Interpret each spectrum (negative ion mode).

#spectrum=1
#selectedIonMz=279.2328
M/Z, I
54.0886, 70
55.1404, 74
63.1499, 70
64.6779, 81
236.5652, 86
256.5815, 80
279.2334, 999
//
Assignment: Ion formula probably C18H31O2-. A better scan would help confirm this. Observed at 13.5 min. CE 30.

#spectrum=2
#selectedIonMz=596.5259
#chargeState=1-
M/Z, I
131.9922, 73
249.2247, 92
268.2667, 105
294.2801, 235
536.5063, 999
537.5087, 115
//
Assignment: The ion is C36H70NO5-. Observed at 13.5 min. CE 30.

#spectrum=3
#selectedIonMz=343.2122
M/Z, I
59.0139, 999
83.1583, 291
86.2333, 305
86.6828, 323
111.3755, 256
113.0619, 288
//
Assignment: The ion is C18H31O6-. A better scan would help confirm this. The spectrum may be mixed. Observed at 13.5 min. CE 30.

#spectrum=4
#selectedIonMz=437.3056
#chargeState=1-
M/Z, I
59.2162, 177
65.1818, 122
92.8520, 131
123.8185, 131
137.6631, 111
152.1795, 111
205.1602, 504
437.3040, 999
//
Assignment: Ion formula probably C29H41O3-. A better scan would help confirm this. Observed at 13.5 min. CE 30.

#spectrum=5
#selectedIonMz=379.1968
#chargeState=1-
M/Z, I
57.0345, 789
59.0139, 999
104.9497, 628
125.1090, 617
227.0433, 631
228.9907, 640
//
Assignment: Ion formula probably C17H31O9-. A better scan would help confirm this. Much of the strong signal is not assigned to this ion. The spectrum may be mixed. Observed at 13.6 min. CE 30.

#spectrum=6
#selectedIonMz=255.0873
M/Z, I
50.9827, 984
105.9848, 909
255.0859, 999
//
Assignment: The ion is C12H15O6-. A better scan would help confirm this. The spectrum may be mixed. Observed at 13.6 min. CE 30.

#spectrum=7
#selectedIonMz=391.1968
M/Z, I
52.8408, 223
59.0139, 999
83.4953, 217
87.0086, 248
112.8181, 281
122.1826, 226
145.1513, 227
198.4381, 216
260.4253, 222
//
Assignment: Ion formula probably C18H31O9-. Much of the strong signal is not assigned to this ion. Observed at 13.6 min. CE 30.

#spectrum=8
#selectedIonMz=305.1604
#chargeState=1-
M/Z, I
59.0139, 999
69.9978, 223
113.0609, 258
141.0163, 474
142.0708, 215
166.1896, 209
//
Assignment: The ion is C14H25O7-. A better scan would help confirm this. Confidence 0.95. Observed at 13.6 min. CE 30.
Annotated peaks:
- m/z 113.0609 C6H9O2-
- m/z 59.0139 C2H3O2-

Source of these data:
MS platform: Thermo Orbitrap ID-X Tribrid
Run type: pooled QC
Method: negative mode lipidomics, C18
This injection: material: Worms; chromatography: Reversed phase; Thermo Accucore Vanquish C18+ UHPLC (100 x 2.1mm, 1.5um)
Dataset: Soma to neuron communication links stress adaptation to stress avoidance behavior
